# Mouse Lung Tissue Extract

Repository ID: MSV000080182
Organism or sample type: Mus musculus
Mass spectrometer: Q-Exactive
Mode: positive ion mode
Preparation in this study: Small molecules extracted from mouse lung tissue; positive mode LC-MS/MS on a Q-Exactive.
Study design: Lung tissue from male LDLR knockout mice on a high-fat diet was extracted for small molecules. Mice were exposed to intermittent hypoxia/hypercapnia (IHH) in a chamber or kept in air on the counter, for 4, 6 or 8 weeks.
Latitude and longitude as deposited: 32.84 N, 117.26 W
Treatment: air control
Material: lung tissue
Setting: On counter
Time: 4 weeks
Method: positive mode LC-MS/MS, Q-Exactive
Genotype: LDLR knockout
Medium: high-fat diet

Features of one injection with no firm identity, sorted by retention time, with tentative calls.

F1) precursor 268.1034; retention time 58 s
85.0285 1
136.0621 100 C5H6N5+
137.0461 90 C5H5N4O+
138.0499 3
268.1034 11 precursor
-> [M+H]+ of C10H13N5O4; probably Adenosine, Nc1ncnc2c1ncn2C1OC(CO)C(O)C1O or a near isomer. Class: Purine nucleosides.
Candidates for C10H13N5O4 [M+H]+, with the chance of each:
- 0.40 Adenosine, Nc1ncnc2c1ncn2C1OC(CO)C(O)C1O
- 0.60 not listed

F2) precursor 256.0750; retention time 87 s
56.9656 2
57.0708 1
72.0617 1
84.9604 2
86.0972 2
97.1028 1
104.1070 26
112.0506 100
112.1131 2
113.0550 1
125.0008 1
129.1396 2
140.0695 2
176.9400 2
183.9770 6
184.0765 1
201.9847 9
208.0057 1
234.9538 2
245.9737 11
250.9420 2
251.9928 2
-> Tentative formulas, best first: C10H14N3O3S+, score 0.36. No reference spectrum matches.

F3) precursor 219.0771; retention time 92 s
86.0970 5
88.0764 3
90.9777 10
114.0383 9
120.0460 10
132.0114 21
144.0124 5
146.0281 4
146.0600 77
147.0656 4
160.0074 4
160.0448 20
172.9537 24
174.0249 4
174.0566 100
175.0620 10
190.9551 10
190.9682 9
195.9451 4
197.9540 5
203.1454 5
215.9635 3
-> Ion C11H11N2O3+, likely [M+H]+ of C11H10N2O3; structure open.

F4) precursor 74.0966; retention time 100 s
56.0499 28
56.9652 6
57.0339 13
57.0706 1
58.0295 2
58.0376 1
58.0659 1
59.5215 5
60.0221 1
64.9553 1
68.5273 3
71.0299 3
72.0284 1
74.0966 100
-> Tentative composition C4H12N+.

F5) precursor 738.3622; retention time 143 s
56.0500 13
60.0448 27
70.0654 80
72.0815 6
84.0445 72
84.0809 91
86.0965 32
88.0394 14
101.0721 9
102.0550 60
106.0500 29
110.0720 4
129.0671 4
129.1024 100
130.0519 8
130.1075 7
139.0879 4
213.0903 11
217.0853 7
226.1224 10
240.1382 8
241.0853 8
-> Small ions: 106.0500 C3H8NO3+, 102.0550 C4H8NO2+, 101.0721 C4H9N2O+, 88.0394 C3H6NO2+, 86.0965 C5H12N+, 84.0809 C5H10N+, 84.0445 C4H6NO+, 72.0815 C4H10N+, 70.0654 C4H8N+, 60.0448 C2H6NO+, 56.0500 C3H6N+. Commonly read as 86.0965 (leucine or isoleucine immonium), 84.0809 (lysine or pipecolate immonium), 84.0445 (glutamate or glutamine fragment), though other structures fit. No formula scored well. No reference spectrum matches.

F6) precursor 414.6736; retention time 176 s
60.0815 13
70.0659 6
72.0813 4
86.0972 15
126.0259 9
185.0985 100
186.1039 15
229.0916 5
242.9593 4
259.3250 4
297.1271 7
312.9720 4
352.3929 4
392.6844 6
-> Small ions: 86.0972 C5H12N+, 70.0659 C4H8N+, 60.0815 C3H10N+. No formula scored well. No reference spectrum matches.

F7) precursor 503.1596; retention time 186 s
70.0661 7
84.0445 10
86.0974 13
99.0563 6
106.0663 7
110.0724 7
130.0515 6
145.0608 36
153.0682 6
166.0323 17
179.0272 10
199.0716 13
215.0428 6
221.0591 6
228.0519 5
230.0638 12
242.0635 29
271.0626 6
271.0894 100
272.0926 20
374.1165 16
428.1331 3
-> Losses from the precursor: C5H7NO3 to 374.1165. Small ions: 106.0663 C7H8N+, 99.0563 C4H7N2O+, 86.0974 C5H12N+, 84.0445 C4H6NO+, 70.0661 C4H8N+. No formula scored well. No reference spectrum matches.

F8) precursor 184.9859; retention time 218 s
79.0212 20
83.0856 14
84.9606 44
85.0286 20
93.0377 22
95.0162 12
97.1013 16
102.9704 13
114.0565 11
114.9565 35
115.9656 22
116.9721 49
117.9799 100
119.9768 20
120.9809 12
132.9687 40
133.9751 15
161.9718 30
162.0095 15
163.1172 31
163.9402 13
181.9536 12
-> No formula scored well. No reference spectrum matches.

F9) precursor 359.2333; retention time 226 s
60.0816 4
81.0705 13 C6H9+
85.0285 52 C4H5O2+
91.0546 5 C7H7+
95.0861 7 C7H11+
95.9378 3
97.0116 13 C5H5S+
145.0510 4
238.2166 100 C15H28NO+
239.2227 15
268.8936 6
279.1808 7
296.2090 24 C16H28N2O3+•
314.2189 5
342.2156 16
-> Tentative composition C18H35N2O3S+. Class: Carboxylic acids and derivatives.

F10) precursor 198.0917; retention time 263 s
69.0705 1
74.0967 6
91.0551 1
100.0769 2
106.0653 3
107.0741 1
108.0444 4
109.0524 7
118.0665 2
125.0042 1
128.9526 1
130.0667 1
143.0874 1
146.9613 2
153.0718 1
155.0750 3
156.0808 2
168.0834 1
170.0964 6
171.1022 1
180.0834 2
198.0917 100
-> Ion formula C13H12NO+; adduct and structure open.

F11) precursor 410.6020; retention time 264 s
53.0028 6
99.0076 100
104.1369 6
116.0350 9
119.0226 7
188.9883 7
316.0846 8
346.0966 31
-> Small ions: 116.0350 C4H6NO3+, 99.0076 C4H3O3+. No formula scored well. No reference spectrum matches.

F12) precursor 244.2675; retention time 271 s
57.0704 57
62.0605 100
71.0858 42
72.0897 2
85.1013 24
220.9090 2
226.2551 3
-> No formula scored well. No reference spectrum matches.

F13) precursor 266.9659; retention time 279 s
98.9842 25 H4O4P+
122.9842 2
136.0619 2
140.9949 100 C2H6O5P+
141.9983 3
150.9790 2
168.9897 84 C3H6O6P+ (H3PO4 lost)
169.9932 3
187.0009 3
220.9061 4
226.1107 3
238.9153 2
239.0813 2
241.1331 2
248.9553 4 C3H7O9P2+ (H2O lost)
254.1046 11
266.9659 4 precursor
-> [M+H]+ of C3H8O10P2, probably 2,3-Bisphosphoglyceric acid, O=C(O)C(COP(=O)(O)O)OP(=O)(O)O. Class: Organic phosphonic acids and derivatives.
Candidates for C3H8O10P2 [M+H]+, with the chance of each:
- 0.76 2,3-Bisphosphoglyceric acid, O=C(O)C(COP(=O)(O)O)OP(=O)(O)O
- 0.09 1,3-Bisphosphoglyceric acid, O=C(OP(=O)(O)O)C(O)COP(=O)(O)O
- 0.03 (1,2-dihydroxy-3-oxo-3-phosphonooxypropyl)phosphonic acid, O=C(OP(=O)(O)O)C(O)C(O)P(=O)(O)O
- 0.12 not listed

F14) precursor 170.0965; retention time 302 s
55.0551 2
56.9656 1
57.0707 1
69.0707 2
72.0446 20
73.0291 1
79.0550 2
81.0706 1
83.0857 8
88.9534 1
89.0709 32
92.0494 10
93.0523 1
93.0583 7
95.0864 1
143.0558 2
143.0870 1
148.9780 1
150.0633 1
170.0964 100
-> Ion formula C12H12N+; adduct and structure open.

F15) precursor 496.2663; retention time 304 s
60.0812 5 C3H10N+
69.0701 3
81.0700 3
83.0856 4
86.0965 19 C5H12N+
87.0997 5
88.0393 17 C3H6NO2+
95.0854 2
98.9840 4
104.1070 95 C5H14NO+
105.1103 25
106.0499 8 C3H8NO3+
125.0000 7 C2H6O4P+
155.0105 9 C3H8O5P+
184.0735 100 C5H15NO4P+
185.0771 29
186.0779 9
237.2212 4
311.2571 23 C19H35O3+
312.2605 7
477.3166 7
478.3210 3
-> Tentatively the lipid LPS 16:1 (C22H42NO9P, [M+H]+).

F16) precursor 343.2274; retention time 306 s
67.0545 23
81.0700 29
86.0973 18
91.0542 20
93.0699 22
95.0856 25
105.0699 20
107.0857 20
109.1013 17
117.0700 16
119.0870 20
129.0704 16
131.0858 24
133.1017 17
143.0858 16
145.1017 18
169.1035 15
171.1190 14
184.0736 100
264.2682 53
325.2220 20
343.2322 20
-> Small ions: 145.1017 C11H13+, 143.0858 C11H11+, 133.1017 C10H13+, 131.0858 C10H11+, 129.0704 C10H9+, 117.0700 C9H9+, 109.1013 C8H13+, 107.0857 C8H11+, 105.0699 C8H9+, 95.0856 C7H11+, 93.0699 C7H9+, 91.0542 C7H7+, 86.0973 C5H12N+, 81.0700 C6H9+, 67.0545 C5H7+. Commonly read as 91.0542 (benzyl or tropylium), though other structures fit. No formula scored well. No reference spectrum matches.

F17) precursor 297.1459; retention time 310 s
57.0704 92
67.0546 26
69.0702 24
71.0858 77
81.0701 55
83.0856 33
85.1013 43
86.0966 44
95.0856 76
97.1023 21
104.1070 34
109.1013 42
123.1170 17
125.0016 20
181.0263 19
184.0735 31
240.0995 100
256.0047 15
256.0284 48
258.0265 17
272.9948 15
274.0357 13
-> Small ions: 123.1170 C9H15+, 109.1013 C8H13+, 104.1070 C5H14NO+, 97.1023 C7H13+, 95.0856 C7H11+, 86.0966 C5H12N+, 85.1013 C6H13+, 83.0856 C6H11+, 81.0701 C6H9+, 71.0858 C5H11+, 69.0702 C5H9+, 67.0546 C5H7+, 57.0704 C4H9+. Commonly read as 104.1070 (choline), though other structures fit. No formula scored well. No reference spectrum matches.

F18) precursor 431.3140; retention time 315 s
81.0701 18 C6H9+
95.0855 27 C7H11+
97.0648 100 C6H9O+
119.0856 19 C9H11+
177.1275 48 C12H17O+
251.1215 24
269.1891 20 C19H25O+
344.1814 28
358.1538 22
367.2996 20 C26H39O+ (CH2O2 + H2O lost)
372.1709 39
377.2832 20 C27H37O+ (3 H2O lost)
386.1859 31
389.1742 24
395.2945 91 C27H39O2+ (2 H2O lost)
396.2972 33
404.1983 34
413.3045 36 C27H41O3+ (H2O lost)
414.1810 77
415.1843 22
417.1675 24
431.3159 67 precursor
-> Tentative composition C27H43O4+. A better scan would help confirm this.

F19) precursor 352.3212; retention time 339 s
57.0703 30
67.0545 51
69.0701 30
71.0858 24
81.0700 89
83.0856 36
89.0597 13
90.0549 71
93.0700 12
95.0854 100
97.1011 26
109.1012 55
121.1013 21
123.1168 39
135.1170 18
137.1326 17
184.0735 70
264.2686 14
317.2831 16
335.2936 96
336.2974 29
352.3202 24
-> Losses from the precursor: NH3 to 335.2936, H2O + NH3 to 317.2831. Tentative formulas, best first: C22H42NO2+, score 0.90. The first would be C22H41NO2 as [M+H]+. If C22H42NO2+: fragments: 335.2936 C22H39O2+, 317.2831 C22H37O+, 264.2686 C18H34N+, 137.1326 C10H17+, 135.1170 C10H15+, 123.1168 C9H15+, 121.1013 C9H13+, 109.1012 C8H13+, 97.1011 C7H13+, 95.0854 C7H11+, 93.0700 C7H9+, 90.0549 C3H8NO2+, 83.0856 C6H11+, 81.0700 C6H9+, 71.0858 C5H11+, 69.0701 C5H9+, 67.0545 C5H7+, 57.0703 C4H9+. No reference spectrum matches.

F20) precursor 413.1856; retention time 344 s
56.0503 8
57.0706 2
59.0610 2
69.0706 2
71.0862 2
81.0707 3
85.0292 7
85.0761 28
95.0863 2
104.0529 22
107.0864 2
109.1022 2
119.0856 20 C9H11+
121.1028 2
123.1180 2
133.0320 9
150.0583 31
272.9999 5
273.0281 100 C12H11NaO4P+
274.0320 15
366.3043 3
413.1851 99 precursor
-> Tentatively Isodecyl diphenyl phosphate, CC(C)CCCCCCCOP(=O)(Oc1ccccc1)Oc1ccccc1 or a related isomer (C22H31O4P, [M+Na]+). Class: Organic phosphoric acids and derivatives.
Candidates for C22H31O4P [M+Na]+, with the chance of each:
- 0.41 Isodecyl diphenyl phosphate, CC(C)CCCCCCCOP(=O)(Oc1ccccc1)Oc1ccccc1
- 0.10 diphenyl 2-propylheptyl phosphate, CCCCCC(CCC)COP(=O)(Oc1ccccc1)Oc1ccccc1
- 0.03 decyl diphenyl phosphate, CCCCCCCCCCOP(=O)(Oc1ccccc1)Oc1ccccc1
- 0.46 not listed

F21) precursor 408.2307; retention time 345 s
57.0704 10 C4H9+
69.0706 1
71.0858 8 C5H11+
81.0705 2
85.1012 6 C6H13+
86.0974 3
89.0597 11
93.0706 1
95.0497 2
95.0858 2
109.1021 1
133.0875 3
135.1178 1
153.0720 1
184.0734 26 C5H15NO4P+
195.1227 7
251.0098 3
251.0464 100 C12H12O4P+
252.0497 17
264.2681 9
265.2758 3
-> Tentative composition C22H35NO4P+. Class: Organic phosphoric acids and derivatives.

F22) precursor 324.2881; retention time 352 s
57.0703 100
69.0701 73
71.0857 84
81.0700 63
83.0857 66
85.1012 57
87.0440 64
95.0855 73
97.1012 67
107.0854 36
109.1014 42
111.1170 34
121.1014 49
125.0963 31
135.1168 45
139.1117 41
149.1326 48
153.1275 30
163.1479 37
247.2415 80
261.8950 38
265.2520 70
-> Tentative formulas, best first: C20H38NO2+, score 0.51. If C20H38NO2+: main product ions: 265.2520 C18H33O+, 247.2415 C18H31+, 163.1479 C12H19+, 153.1275 C10H17O+, 149.1326 C11H17+, 139.1117 C9H15O+, 135.1168 C10H15+, 125.0963 C8H13O+, 121.1014 C9H13+, 111.1170 C8H15+, 109.1014 C8H13+, 107.0854 C8H11+, 97.1012 C7H13+, 95.0855 C7H11+, 87.0440 C4H7O2+, 85.1012 C6H13+, 83.0857 C6H11+, 81.0700 C6H9+, 71.0857 C5H11+, 69.0701 C5H9+, 57.0703 C4H9+. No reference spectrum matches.
